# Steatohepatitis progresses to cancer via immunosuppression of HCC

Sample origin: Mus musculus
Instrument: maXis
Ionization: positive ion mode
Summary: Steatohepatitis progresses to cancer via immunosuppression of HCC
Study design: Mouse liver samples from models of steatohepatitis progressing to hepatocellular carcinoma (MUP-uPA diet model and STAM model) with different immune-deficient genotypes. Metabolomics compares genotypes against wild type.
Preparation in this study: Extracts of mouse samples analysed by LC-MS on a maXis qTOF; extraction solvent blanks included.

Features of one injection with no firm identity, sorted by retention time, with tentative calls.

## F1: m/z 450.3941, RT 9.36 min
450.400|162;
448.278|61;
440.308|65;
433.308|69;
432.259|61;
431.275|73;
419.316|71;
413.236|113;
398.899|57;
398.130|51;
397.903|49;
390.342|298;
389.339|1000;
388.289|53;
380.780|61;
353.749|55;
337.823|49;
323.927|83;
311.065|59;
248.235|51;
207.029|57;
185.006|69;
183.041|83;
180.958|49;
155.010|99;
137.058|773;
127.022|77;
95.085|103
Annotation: Tentative formulas, best first: C28H52NO3+ (score 0.40, explains 51%). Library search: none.

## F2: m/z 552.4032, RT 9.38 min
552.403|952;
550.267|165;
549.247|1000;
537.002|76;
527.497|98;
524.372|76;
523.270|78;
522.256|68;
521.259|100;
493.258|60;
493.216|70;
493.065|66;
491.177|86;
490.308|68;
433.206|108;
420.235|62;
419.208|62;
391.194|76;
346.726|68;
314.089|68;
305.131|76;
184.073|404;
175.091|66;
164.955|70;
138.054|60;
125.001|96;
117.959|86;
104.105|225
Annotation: Tentative composition C28H59NO7P+. This scan alone may not settle the call.

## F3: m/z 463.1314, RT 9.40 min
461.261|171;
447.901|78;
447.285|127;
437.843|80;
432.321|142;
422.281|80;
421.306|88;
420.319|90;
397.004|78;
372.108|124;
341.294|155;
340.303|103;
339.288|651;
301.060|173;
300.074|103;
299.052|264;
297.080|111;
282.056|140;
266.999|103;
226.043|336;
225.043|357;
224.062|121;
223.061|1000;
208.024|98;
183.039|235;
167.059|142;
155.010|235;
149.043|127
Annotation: Tentative composition C23H22F3N2O3S+. This scan alone may not settle the call.
Peak assignments: m/z 149.043 C6H10FOS+ | m/z 155.010 C8H2F3+

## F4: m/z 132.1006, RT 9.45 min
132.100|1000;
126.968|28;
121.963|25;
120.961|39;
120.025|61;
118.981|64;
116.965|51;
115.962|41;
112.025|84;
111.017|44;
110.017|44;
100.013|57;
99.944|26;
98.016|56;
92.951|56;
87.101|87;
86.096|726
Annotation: Likely formula C6H13NO2 ([M+H]+, ion C6H14NO2+). Likely class: Carboxylic acids and derivatives. This scan alone may not settle the call.
Candidates for C6H13NO2 [M+H]+, with the chance of each: 0.45 Leucine, CC(C)CC(N)C(=O)O | 0.09 Isoleucine, CCC(C)C(N)C(=O)O | 0.46 none of these
Peak assignments: m/z 86.096 C5H12N+ loss of CH2O2 | m/z 132.100 precursor

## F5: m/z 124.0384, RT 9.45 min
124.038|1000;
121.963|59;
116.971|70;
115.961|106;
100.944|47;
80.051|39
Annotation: Tentative composition C6H6NO2+.

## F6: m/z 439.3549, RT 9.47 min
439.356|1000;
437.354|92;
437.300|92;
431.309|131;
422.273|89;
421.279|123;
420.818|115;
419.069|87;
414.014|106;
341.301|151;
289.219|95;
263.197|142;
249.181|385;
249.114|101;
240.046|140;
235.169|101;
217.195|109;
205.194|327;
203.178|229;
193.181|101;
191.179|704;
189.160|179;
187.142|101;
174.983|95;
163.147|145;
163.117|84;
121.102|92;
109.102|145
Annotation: Composition C30H47O2+; not identified further.

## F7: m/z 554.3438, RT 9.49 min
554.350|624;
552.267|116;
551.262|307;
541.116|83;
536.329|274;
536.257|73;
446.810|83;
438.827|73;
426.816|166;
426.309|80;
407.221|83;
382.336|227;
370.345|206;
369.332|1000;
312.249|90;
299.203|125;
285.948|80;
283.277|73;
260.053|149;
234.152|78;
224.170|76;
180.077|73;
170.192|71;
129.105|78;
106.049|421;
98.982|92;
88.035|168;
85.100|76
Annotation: Neutral losses: H2O to 536.329. By mass alone: 106.049 C3H8NO3+, 85.100 C6H13+. No confident formula. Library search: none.

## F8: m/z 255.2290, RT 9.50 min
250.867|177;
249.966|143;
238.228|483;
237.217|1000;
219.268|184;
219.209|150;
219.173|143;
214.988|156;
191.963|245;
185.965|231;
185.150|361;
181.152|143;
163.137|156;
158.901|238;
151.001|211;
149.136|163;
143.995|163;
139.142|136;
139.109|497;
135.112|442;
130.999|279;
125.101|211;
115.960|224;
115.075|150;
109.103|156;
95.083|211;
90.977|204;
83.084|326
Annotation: Tentative composition C16H31O2+. Much of the strong signal is not assigned to this ion.

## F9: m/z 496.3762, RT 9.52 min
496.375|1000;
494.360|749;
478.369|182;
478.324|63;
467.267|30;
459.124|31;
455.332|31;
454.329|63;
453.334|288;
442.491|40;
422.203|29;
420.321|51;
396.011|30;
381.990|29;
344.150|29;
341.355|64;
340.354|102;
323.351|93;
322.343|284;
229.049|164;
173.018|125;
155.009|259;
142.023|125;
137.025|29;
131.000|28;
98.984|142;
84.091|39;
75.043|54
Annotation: Composition C25H55NO6P+; not identified further. Likely class: Glycerophospholipids.
Peak assignments: m/z 75.043 C3H7O2+ | m/z 98.984 H4O4P+ | m/z 155.009 C3H8O5P+ | m/z 173.018 C3H10O6P+ | m/z 322.343 C22H44N+ | m/z 340.354 C22H46NO+ | m/z 420.321 C22H47NO4P+ loss of C3H8O2 | m/z 453.334 C23H50O6P+ loss of C2H5N | m/z 454.329 C22H49NO6P+ loss of C3H6 | m/z 496.375 precursor

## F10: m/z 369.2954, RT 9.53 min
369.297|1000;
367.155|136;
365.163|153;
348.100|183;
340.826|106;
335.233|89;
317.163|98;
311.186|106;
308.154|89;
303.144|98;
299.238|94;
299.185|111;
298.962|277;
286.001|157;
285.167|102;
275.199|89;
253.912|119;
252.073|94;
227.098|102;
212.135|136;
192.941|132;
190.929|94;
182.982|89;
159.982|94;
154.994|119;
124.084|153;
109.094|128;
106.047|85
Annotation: Tentative composition C22H41O4+. This scan alone may not settle the call. Much of the strong signal is not assigned to this ion.

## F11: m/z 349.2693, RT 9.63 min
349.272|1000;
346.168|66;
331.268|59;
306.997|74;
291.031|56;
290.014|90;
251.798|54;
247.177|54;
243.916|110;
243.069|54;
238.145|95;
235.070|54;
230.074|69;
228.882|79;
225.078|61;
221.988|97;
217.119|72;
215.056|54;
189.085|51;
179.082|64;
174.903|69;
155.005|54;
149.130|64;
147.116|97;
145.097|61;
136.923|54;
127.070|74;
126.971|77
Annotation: Tentative composition C22H37O3+. This scan alone may not settle the call.

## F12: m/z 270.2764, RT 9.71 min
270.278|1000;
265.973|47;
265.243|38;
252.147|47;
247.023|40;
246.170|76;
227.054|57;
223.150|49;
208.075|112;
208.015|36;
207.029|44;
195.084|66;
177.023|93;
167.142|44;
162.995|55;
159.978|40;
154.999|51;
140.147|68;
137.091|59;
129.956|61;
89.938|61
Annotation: Composition C17H36NO+; not identified further. This scan alone may not settle the call.

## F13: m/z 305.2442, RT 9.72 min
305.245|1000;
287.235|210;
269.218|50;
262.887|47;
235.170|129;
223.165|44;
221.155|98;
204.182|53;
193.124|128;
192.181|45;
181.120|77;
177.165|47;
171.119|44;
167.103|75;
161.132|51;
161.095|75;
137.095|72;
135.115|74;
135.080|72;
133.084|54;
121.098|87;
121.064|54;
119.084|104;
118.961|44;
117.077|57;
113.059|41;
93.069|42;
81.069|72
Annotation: Composition C20H33O2+; not identified further.

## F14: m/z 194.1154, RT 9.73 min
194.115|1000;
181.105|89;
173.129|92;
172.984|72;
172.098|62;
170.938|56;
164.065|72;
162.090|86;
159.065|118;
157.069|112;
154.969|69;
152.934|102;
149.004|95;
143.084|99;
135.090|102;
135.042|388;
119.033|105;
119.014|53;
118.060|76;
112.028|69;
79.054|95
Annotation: Tentative composition C11H16NO2+. This scan alone may not settle the call.

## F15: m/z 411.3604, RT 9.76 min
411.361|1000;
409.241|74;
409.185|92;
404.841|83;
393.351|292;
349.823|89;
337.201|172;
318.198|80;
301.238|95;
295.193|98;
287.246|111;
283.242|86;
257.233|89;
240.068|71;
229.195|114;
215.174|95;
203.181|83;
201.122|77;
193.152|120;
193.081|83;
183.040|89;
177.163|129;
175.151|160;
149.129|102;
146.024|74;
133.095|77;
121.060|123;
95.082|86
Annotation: Tentative composition C29H47O+.

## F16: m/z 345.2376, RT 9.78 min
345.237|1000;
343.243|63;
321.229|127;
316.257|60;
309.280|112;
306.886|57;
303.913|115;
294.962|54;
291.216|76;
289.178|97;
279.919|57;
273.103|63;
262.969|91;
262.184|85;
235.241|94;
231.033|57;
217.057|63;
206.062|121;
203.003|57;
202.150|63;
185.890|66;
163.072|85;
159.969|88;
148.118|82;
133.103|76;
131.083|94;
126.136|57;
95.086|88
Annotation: Composition C20H34NaO3+; not identified further. This ion alone may not settle the call.

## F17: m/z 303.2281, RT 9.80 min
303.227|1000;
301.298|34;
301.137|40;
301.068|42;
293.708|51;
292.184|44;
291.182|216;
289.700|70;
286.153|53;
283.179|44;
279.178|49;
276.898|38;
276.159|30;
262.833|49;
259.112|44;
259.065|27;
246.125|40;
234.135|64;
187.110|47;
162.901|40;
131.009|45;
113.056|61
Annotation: Tentative composition C18H32NaO2+. This scan alone may not settle the call.

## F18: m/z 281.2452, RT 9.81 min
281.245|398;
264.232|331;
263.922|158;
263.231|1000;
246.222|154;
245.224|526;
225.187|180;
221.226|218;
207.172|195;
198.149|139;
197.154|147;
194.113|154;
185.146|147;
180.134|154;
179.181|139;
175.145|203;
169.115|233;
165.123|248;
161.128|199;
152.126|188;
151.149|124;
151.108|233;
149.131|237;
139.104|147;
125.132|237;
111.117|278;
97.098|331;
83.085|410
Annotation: Composition C18H33O2+; not identified further. This scan alone may not settle the call.

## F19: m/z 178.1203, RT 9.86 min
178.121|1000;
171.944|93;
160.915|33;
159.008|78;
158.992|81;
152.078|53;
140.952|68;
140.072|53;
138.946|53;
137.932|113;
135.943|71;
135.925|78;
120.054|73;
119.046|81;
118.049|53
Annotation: Composition C11H16NO+; not identified further. This scan alone may not settle the call.
